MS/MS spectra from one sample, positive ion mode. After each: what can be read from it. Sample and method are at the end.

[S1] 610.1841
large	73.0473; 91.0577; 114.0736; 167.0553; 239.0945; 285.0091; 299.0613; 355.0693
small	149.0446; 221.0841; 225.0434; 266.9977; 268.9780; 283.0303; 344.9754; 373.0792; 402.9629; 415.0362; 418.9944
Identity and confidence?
Reads as siloxane background ion. Observed at 11.0 min.

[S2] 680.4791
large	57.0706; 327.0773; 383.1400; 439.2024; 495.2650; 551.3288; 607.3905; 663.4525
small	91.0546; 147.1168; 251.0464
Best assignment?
Tentative composition C42H67NO4P+. Observed at 11.0 min.

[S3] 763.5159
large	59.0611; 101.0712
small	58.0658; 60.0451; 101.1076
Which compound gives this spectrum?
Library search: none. Formula: undetermined. Fragments with one fitting formula: 101.1076 C5H13N2+, 101.0712 C4H9N2O+, 60.0451 C2H6NO+. Observed at 11.0 min.

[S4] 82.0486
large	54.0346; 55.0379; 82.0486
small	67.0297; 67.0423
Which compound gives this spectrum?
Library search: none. Formula: undetermined. Precursor loses HCN to 55.0379. Observed at 11.0 min.

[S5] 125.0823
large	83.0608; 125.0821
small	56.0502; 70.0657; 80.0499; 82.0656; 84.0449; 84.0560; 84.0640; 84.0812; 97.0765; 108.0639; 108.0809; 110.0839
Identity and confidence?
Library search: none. Tentative formulas, best first: C5H9N4+ (53% of fragment height). If right, neutral C5H8N4, [M+H]+. Fragments with one fitting formula: 97.0765 C5H9N2+, 84.0560 C3H6N3+, 83.0608 C4H7N2+, 82.0656 C5H8N+, 70.0657 C4H8N+. Observed at 11.0 min.

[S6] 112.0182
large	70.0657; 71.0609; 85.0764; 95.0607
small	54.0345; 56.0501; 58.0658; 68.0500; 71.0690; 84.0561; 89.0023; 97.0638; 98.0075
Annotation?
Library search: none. Formula: undetermined. Observed at 11.0 min.

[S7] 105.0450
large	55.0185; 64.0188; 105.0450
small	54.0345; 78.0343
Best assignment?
Tentative composition C6H5N2+. This scan alone may not settle the call. Observed at 11.0 min.

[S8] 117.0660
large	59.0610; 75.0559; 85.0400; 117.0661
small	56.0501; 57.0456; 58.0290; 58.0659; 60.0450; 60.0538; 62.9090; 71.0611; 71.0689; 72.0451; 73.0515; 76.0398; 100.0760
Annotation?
C4H9N2O2+; most likely C4H8N2O2 as [M+H]+. No structure assigned. Observed at 11.1 min.
Structure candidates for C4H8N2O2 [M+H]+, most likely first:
CC(=O)NNC(C)=O (0.13)
N-Acetylglycinamide, CC(=O)NCC(N)=O (0.04)
none of these (0.83)

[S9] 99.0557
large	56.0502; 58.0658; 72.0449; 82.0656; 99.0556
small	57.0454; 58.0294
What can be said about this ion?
C4H7N2O+; most likely C4H6N2O as [M+H]+. No structure assigned. Observed at 11.1 min.

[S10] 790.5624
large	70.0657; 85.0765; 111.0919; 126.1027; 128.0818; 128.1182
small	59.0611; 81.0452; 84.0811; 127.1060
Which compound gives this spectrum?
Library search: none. Formula: undetermined. Fragments with one fitting formula: 128.1182 C6H14N3+, 128.0818 C5H10N3O+, 126.1027 C6H12N3+, 111.0919 C6H11N2+, 85.0765 C4H9N2+, 81.0452 C4H5N2+, 70.0657 C4H8N+. Observed at 11.1 min.

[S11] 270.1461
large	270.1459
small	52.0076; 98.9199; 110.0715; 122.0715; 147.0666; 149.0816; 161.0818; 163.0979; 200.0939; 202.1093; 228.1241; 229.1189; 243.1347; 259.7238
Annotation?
Tentative composition C13H16N7+. Observed at 11.1 min.

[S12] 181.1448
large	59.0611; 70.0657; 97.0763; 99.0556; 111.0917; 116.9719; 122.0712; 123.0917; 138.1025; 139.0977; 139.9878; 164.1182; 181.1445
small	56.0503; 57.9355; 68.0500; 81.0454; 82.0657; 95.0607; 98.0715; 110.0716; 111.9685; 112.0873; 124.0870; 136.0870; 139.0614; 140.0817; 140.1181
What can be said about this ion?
Tentative composition C9H17N4+. Observed at 11.1 min.

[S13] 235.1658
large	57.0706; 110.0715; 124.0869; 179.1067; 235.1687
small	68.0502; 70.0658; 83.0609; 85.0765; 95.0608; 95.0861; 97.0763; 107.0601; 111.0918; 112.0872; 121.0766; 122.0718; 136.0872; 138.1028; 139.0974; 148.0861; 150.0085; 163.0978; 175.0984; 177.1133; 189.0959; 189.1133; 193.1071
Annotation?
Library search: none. Formula: undetermined. Fragments with one fitting formula: 138.1028 C7H12N3+, 136.0872 C7H10N3+, 124.0869 C6H10N3+, 122.0718 C6H8N3+, 112.0872 C5H10N3+, 110.0715 C5H8N3+, 85.0765 C4H9N2+, 70.0658 C4H8N+. Observed at 11.2 min.

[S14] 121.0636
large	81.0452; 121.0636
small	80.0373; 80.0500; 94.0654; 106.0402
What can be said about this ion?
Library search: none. Formula: undetermined. Fragments with one fitting formula: 81.0452 C4H5N2+, 80.0500 C5H6N+. Observed at 11.2 min.

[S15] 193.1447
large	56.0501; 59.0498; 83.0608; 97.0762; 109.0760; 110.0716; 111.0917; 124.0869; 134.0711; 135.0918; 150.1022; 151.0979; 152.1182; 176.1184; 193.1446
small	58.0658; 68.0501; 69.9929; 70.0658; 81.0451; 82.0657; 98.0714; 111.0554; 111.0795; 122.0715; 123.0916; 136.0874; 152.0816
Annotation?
Tentative composition C10H17N4+. Observed at 11.3 min.

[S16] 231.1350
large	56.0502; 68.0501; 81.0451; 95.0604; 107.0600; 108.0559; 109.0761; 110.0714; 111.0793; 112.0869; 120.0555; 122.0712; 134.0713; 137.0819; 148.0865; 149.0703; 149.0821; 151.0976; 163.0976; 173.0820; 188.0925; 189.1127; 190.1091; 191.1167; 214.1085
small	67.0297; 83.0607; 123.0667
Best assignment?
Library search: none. Formula: undetermined. Precursor loses NH3 to 214.1085. Fragments with one fitting formula: 149.0821 C7H9N4+, 134.0713 C7H8N3+, 122.0712 C6H8N3+, 110.0714 C5H8N3+, 108.0559 C5H6N3+, 95.0604 C5H7N2+, 81.0451 C4H5N2+, 68.0501 C4H6N+. Observed at 11.3 min.

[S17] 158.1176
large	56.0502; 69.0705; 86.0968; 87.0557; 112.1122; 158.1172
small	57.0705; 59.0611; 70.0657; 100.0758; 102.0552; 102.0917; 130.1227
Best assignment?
C8H16NO2+; most likely C8H15NO2 as [M+H]+. No structure assigned. Likely class: Carboxylic acids and derivatives. Observed at 11.3 min.
Structure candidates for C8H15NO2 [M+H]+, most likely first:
2-(ethenylamino)-4-methylpentanoic acid, C=CNC(CC(C)C)C(=O)O (0.13)
2-methyl-4-(2-methylpropyl)-1,3-oxazolidin-5-one, CC(C)CC1NC(C)OC1=O (0.04)
none of these (0.83)

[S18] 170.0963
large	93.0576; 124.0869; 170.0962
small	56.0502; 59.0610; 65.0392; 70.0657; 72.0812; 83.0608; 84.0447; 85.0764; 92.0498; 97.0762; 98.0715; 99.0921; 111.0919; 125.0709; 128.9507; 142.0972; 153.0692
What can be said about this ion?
Ion formula C12H12N+; adduct and structure open. Observed at 11.3 min.

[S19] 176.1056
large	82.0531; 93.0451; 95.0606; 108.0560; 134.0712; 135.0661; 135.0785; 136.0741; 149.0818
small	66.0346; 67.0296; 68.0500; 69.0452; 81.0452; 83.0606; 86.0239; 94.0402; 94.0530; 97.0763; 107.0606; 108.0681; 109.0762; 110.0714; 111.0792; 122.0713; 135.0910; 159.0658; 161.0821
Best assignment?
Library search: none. Formula: undetermined. Fragments with one fitting formula: 161.0821 C8H9N4+, 134.0712 C7H8N3+, 122.0713 C6H8N3+, 110.0714 C5H8N3+, 109.0762 C6H9N2+, 108.0560 C5H6N3+, 107.0606 C6H7N2+, 68.0500 C4H6N+. Observed at 11.3 min.

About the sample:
Instrument: Q Exactive Plus
Material: backyard soil
State: CA
Method: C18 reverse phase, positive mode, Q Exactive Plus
Setting: city: Ladera Ranch
Extract: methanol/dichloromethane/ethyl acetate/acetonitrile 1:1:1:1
Title: Universtiy of Oklahoma USA soils 2019
